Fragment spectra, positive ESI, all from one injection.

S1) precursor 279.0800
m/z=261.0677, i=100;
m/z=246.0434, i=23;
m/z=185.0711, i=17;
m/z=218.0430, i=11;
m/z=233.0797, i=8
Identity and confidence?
Candidate ion formulas, none certain: C14H16O4P+ (score 0.58, explains 71%); C13H15N2O3S+ (score 0.42, explains 73%). Top candidate: [M+H]+ of C14H15O4P. Losses from the precursor: H2O to 261.0677. Retention time: 650 s.

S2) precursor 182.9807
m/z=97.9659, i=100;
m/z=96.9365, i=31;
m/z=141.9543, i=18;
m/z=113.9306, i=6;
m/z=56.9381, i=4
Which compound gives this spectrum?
Reads as inorganic or metal-containing ion. Estimated probability 0.80. Retention time: 316 s.

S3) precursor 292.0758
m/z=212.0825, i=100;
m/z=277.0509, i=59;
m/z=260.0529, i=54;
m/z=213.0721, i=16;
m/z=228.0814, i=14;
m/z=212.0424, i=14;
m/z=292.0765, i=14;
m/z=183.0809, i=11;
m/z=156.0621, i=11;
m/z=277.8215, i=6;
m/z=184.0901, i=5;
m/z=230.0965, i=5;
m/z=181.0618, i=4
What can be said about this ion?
[M+H]+ of C13H13N3O3S; best candidate, uncertain: Pyrisulfoxin A, COc1cc(-c2ccccn2)nc(C=NO)c1[S+](C)[O-]. This scan alone may not settle the call. Estimated probability 0.59. Retention time: 549 s.
Possible structures for C13H13N3O3S [M+H]+ (probability): Pyrisulfoxin A, COc1cc(-c2ccccn2)nc(C=NO)c1[S+](C)[O-], p=59%; COSc1c(OC)cc(-c2ccccn2)nc1C=NO, p=4%; other, p=37%
Assigned peaks: 292.0765 C13H14N3O3S+ precursor; 181.0618 C8H9N2O3+

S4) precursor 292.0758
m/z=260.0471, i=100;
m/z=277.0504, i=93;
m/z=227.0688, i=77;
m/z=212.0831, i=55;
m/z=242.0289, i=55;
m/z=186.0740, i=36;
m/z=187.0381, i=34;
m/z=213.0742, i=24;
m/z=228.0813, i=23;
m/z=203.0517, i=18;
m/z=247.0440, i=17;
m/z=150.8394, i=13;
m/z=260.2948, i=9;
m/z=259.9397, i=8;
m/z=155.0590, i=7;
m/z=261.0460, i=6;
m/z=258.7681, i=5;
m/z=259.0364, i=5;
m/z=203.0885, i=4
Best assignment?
[M+H]+ of C13H13N3O3S; best candidate, uncertain: Pyrisulfoxin A, COc1cc(-c2ccccn2)nc(C=NO)c1[S+](C)[O-]. This scan alone may not settle the call. Estimated probability 0.55. Retention time: 574 s.
Possible structures for C13H13N3O3S [M+H]+ (probability): Pyrisulfoxin A, COc1cc(-c2ccccn2)nc(C=NO)c1[S+](C)[O-], p=55%; COSc1c(OC)cc(-c2ccccn2)nc1C=NO, p=4%; other, p=41%
Assigned peaks: 260.0471 C12H10N3O2S+; 203.0517 C12H11OS+; 187.0381 C11H7O3+; 155.0590 C10H7N2+

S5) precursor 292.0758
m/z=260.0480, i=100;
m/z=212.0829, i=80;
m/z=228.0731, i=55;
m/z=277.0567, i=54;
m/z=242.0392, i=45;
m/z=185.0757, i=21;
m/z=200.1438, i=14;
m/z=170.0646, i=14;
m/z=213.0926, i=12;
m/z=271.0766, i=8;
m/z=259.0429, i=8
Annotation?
[M+H]+ of C13H13N3O3S; a weak lead is Pyrisulfoxin A, COc1cc(-c2ccccn2)nc(C=NO)c1[S+](C)[O-] or something close to it. Estimated probability 0.52. Retention time: 550 s.
Possible structures for C13H13N3O3S [M+H]+ (probability): Pyrisulfoxin A, COc1cc(-c2ccccn2)nc(C=NO)c1[S+](C)[O-], p=37%; COSc1c(OC)cc(-c2ccccn2)nc1C=NO, p=5%; other, p=58%
Assigned peaks: 260.0480 C12H10N3O2S+; 242.0392 C12H8N3OS+

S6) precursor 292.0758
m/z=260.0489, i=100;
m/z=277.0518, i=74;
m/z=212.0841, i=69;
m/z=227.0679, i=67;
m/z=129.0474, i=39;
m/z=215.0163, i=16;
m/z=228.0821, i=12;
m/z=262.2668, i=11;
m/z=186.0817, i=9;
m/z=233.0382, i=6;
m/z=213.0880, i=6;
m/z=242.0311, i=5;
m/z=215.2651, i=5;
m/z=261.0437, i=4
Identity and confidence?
[M+H]+ of C13H13N3O3S; a weak lead is Pyrisulfoxin A, COc1cc(-c2ccccn2)nc(C=NO)c1[S+](C)[O-] or something close to it. Estimated probability 0.52. Retention time: 599 s.
Possible structures for C13H13N3O3S [M+H]+ (probability): Pyrisulfoxin A, COc1cc(-c2ccccn2)nc(C=NO)c1[S+](C)[O-], p=30%; other, p=70%
Assigned peaks: 260.0489 C12H10N3O2S+; 233.0382 C11H9N2O2S+; 215.0163 C12H7O2S+; 129.0474 C5H9N2S+

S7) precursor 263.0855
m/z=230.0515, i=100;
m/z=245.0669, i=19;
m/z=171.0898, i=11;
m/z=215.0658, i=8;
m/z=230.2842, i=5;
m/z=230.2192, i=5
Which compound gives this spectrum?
Likely formula C13H14N2O2S ([M+H]+, ion C13H15N2O2S+). Estimated probability 0.88. Retention time: 633 s.
Possible structures for C13H14N2O2S [M+H]+ (probability): COc1cc(-c2ccccn2)nc(CO)c1SC, p=46%; other, p=54%
Assigned peaks: 215.0658 C12H11N2S+; 171.0898 C11H11N2+

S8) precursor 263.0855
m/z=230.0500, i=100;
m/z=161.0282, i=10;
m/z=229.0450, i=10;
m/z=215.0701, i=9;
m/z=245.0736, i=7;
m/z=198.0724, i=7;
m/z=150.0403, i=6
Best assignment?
Likely formula C13H14N2O2S ([M+H]+, ion C13H15N2O2S+). Estimated probability 0.87. Retention time: 644 s.
Possible structures for C13H14N2O2S [M+H]+ (probability): COc1cc(-c2ccccn2)nc(CO)c1SC, p=46%; other, p=54%
Assigned peaks: 245.0736 C13H13N2OS+; 229.0450 C12H9N2OS+

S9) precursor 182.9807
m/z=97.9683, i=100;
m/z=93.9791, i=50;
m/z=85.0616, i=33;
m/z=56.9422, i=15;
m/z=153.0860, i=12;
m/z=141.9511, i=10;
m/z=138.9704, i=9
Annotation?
Reads as inorganic or metal-containing ion. This scan alone may not settle the call. Estimated probability 0.77. Retention time: 636 s.

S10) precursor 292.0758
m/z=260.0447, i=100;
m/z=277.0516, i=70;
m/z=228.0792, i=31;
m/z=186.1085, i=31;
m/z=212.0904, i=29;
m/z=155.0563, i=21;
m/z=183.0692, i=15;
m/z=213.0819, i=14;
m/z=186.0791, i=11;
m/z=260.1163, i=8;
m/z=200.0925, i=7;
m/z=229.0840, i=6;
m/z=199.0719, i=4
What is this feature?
Ion formula probably C13H14N3O3S+. This scan alone may not settle the call. Some main peaks are unassigned, so the spectrum may be mixed. Retention time: 600 s.

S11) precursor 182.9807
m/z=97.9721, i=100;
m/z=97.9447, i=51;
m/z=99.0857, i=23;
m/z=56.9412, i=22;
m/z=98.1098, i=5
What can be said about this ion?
Reads as inorganic or metal-containing ion. This scan alone may not settle the call. Estimated probability 0.77. Retention time: 201 s.

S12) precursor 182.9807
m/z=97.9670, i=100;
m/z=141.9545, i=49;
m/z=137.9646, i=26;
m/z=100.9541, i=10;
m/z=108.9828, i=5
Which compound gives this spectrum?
Reads as inorganic or metal-containing ion. This scan alone may not settle the call. Estimated probability 0.76. Retention time: 189 s.

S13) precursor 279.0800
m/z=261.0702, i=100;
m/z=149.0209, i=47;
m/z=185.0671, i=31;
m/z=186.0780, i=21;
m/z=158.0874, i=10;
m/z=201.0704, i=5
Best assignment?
Candidate ion formulas, none certain: C9H15N2O8+ (score 0.33, explains 90%). Losses from the precursor: H2O to 261.0702. Retention time: 607 s.

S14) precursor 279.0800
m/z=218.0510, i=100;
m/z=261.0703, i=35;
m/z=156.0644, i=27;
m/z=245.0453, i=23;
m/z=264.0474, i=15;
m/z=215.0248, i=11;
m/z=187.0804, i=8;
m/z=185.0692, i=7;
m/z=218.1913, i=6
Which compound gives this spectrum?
Candidate ion formulas, none certain: C13H15N2O3S+ (score 0.68, explains 70%). Top candidate: [M+H]+ of C13H14N2O3S. If C13H15N2O3S+: assigned ions: 261.0703 C13H13N2O2S+, 215.0248 C11H7N2OS+, 185.0692 C11H9N2O+, 156.0644 C7H10NO3+. Losses from the precursor: H2O to 261.0703. Retention time: 662 s.

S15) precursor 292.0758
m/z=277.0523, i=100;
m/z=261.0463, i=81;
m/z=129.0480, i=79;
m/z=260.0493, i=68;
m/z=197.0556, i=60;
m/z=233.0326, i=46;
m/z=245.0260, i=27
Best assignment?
Likely formula C13H13N3O3S ([M+H]+, ion C13H14N3O3S+). This scan alone may not settle the call. Estimated probability 0.82. Retention time: 625 s.
Possible structures for C13H13N3O3S [M+H]+ (probability): Pyrisulfoxin A, COc1cc(-c2ccccn2)nc(C=NO)c1[S+](C)[O-], p=40%; other, p=60%
Assigned peaks: 260.0493 C12H10N3O2S+; 129.0480 C5H9N2S+

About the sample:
Species: Nocardia sp.
MS platform: 6530A Q-TOF LC/MS
Study design: Extracts of environmental Streptomyces and Nocardia actinobacterial isolates from Mexico were profiled by LC-MS/MS for natural products discovery. The design is a survey of isolates without treatment groups.
This injection: strain: CC227C; latitude and longitude as deposited: 26.59 N, 102.03 W
Project: Mexican Actinobacterial Isolates
